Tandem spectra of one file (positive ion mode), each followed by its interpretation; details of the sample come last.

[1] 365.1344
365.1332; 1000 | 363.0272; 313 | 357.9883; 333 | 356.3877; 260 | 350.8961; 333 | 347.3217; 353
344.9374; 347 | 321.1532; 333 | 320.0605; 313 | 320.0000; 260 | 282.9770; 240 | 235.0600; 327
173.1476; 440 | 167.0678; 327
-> Ion formula probably C20H22NaO5+. Another ion of the same compound would help confirm this. Much of the strong signal is not assigned to this ion. Eluted at 1.5 min.

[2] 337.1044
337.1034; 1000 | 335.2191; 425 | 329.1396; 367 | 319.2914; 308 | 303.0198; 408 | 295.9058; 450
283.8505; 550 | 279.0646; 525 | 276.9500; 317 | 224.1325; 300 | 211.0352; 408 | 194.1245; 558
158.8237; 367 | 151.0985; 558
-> Ion formula probably C18H18NaO5+. Another ion of the same compound would help confirm this. Much of the strong signal is not assigned to this ion. Eluted at 1.5 min.

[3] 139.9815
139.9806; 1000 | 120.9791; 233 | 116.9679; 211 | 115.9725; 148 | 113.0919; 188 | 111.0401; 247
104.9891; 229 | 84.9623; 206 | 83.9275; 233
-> Reads as inorganic or metal-containing ion. This scan alone may not settle the call. Confidence 0.71. Eluted at 1.5 min.

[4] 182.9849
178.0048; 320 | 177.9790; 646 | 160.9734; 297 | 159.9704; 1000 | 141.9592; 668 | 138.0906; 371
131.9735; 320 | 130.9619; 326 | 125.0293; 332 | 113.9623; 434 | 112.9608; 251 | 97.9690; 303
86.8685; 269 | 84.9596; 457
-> Reads as inorganic or metal-containing ion. This scan alone may not settle the call. Confidence 0.78. Eluted at 1.6 min.

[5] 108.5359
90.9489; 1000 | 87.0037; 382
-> Reads as inorganic or metal-containing ion. This scan alone may not settle the call. Confidence 0.75. Eluted at 1.6 min.

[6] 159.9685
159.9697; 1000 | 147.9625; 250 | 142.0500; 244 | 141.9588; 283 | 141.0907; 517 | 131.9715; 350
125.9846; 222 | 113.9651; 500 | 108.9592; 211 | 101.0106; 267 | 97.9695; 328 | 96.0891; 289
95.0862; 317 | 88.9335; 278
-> Ion formula probably C4H2NO4S+. This scan alone may not settle the call. Eluted at 1.7 min.

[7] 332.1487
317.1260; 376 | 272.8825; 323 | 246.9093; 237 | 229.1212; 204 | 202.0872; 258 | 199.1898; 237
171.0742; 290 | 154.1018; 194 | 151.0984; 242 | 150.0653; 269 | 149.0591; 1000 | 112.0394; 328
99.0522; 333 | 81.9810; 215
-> The ion is C18H22NO5+. This scan alone may not settle the call. Eluted at 1.7 min.

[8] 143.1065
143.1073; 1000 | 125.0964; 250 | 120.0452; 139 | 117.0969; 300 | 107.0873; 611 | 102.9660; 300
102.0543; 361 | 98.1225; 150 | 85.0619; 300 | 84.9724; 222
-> Ion formula probably C8H15O2+. Eluted at 1.7 min.

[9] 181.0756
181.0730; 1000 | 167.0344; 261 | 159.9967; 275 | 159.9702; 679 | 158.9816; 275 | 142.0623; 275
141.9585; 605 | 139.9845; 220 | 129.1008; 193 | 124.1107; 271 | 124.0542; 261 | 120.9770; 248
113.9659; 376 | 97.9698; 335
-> Reads as inorganic or metal-containing ion. This scan alone may not settle the call. Confidence 0.74. Eluted at 1.8 min.

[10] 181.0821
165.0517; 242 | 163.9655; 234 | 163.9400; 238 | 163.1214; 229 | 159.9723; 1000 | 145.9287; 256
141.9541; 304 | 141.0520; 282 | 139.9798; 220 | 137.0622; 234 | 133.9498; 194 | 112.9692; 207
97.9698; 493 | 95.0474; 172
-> Reads as inorganic or metal-containing ion. This scan alone may not settle the call. Confidence 0.75. Eluted at 1.9 min.

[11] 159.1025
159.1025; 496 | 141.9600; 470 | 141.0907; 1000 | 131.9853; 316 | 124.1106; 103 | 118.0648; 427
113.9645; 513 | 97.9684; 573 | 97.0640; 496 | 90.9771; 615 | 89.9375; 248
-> The ion is C8H15O3+. This scan alone may not settle the call. Much of the strong signal is not assigned to this ion. Eluted at 1.9 min.

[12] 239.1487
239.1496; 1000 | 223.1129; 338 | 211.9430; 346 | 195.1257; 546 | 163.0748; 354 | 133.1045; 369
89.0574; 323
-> Ion formula probably C10H23O6+. This scan alone may not settle the call. Much of the strong signal is not assigned to this ion. Eluted at 2.0 min.

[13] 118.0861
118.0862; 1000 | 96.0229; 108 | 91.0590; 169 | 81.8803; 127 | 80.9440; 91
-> Ion formula probably C5H12NO2+. Eluted at 2.0 min.

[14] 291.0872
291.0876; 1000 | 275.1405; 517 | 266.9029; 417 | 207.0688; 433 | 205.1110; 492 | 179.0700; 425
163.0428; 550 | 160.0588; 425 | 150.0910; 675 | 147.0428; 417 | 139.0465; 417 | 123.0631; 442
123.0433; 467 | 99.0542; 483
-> The ion is C15H15O6+. This scan alone may not settle the call. Much of the strong signal is not assigned to this ion. Eluted at 2.0 min.

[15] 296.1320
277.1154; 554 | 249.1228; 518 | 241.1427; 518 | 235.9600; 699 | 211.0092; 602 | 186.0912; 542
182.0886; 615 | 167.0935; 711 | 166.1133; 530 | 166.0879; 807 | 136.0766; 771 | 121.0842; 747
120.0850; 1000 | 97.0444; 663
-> Ion formula probably C14H19N2O5+. The selected precursor is its M+1 isotope peak. Eluted at 2.1 min.

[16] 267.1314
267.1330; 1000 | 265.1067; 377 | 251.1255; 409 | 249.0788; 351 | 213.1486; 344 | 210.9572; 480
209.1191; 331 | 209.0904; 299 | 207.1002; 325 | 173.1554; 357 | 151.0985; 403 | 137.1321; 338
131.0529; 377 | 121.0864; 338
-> Ion formula probably C11H20N2NaO4+. This spectrum alone may not be enough to confirm it. Eluted at 2.1 min.

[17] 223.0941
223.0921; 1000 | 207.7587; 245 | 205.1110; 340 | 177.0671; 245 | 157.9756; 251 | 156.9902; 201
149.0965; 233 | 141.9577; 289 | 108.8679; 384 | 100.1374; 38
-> Ion formula probably C10H16NaO4+. Another ion of the same compound would help confirm this. Eluted at 2.1 min.

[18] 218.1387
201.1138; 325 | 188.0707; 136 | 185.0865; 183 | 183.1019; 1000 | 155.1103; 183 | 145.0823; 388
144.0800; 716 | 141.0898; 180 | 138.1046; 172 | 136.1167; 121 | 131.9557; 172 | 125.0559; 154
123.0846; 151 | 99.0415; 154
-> The ion is C10H20NO4+. This scan alone may not settle the call. Eluted at 2.1 min.

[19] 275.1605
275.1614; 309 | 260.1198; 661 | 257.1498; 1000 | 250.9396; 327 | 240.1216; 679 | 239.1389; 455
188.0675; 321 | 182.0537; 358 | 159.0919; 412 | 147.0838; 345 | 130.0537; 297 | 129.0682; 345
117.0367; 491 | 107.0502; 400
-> Ion formula probably C12H23N2O5+. This scan alone may not settle the call. Eluted at 2.1 min.

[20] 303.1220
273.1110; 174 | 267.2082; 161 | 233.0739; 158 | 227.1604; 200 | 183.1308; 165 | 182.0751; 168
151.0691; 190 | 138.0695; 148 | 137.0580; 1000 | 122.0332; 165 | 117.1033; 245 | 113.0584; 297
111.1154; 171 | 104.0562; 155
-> Ion formula probably C17H19O5+. This scan alone may not settle the call. Much of the strong signal is not assigned to this ion. Eluted at 2.1 min.

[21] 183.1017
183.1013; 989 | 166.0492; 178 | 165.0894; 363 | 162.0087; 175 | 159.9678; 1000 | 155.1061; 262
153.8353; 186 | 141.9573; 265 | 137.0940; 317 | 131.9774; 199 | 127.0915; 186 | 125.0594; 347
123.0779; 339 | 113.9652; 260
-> The ion is C10H15O3+. Much of the strong signal is not assigned to this ion. Eluted at 2.1 min.

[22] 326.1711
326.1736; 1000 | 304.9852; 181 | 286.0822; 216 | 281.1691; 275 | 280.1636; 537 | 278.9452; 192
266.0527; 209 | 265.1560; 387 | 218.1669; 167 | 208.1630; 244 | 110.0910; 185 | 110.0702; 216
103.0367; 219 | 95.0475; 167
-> Ion formula probably C15H24N3O5+. This scan alone may not settle the call. Eluted at 2.2 min.

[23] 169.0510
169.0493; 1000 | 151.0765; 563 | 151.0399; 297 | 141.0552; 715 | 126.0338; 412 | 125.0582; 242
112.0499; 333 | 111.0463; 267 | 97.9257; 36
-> Ion formula probably C8H9O4+. This scan alone may not settle the call. Eluted at 2.2 min.

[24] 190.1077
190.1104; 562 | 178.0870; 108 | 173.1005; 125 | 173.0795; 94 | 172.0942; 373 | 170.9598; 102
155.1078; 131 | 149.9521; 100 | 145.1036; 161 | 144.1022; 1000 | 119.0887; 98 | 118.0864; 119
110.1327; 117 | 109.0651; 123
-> Mass differences fit CH2O2 to 144.1022. By mass alone: 118.0864 C5H12NO2+. Formula: undetermined. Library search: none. Eluted at 2.2 min.

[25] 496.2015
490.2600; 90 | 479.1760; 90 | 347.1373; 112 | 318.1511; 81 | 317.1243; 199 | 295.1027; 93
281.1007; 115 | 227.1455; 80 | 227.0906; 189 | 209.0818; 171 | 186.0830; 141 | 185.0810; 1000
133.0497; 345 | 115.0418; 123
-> Likely Kelampayoside A, COc1cc(OC2OC(COC3OCC(O)(CO)C3O)C(O)C(O)C2O)cc(OC)c1OC or a close isomer (C20H30O13, [M+NH4]+). Confidence 0.80. Eluted at 2.2 min.
Ranked candidates for C20H30O13 [M+NH4]+: 0.32 Kelampayoside A, COc1cc(OC2OC(COC3OCC(O)(CO)C3O)C(O)C(O)C2O)cc(OC)c1OC | 0.68 something else
Peak formulas, by exact mass: 479.1760: C20H31O13+ | 317.1243: C14H21O8+ | 295.1027: C11H19O9+ | 227.0906: C11H15O5+ | 209.0818: C11H13O4+ | 185.0810: C9H13O4+ | 133.0497: C5H9O4+

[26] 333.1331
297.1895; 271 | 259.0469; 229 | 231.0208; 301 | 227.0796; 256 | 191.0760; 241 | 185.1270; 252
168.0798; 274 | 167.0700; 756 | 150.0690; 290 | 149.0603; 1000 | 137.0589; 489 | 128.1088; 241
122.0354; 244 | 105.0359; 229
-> Ion formula probably C18H21O6+. Much of the strong signal is not assigned to this ion. Eluted at 2.2 min.

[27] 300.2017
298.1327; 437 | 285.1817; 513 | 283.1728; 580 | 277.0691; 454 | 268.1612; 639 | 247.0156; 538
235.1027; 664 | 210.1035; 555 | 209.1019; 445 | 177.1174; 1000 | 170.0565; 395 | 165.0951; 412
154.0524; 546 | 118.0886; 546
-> The ion is C12H30NO7+. This scan alone may not settle the call. Much of the strong signal is not assigned to this ion. Eluted at 2.2 min.

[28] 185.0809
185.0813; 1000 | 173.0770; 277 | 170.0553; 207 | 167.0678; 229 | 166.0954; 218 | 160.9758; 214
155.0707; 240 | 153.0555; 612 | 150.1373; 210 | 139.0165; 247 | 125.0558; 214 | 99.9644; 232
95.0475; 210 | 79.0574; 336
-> Ion formula probably C9H13O4+. Much of the strong signal is not assigned to this ion. Eluted at 2.3 min.

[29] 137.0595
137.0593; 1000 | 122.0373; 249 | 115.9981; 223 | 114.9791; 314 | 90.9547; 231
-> Ion formula probably C8H9O2+. This scan alone may not settle the call. Eluted at 2.3 min.

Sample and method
Organism: Homo sapiens
MS platform: maXis
Material: skin swab, Arm
Clinical group: healthy
Treatment: personal products resumed
Time: week 8
Method: C18 positive ESI, maXis Q-TOF
Title: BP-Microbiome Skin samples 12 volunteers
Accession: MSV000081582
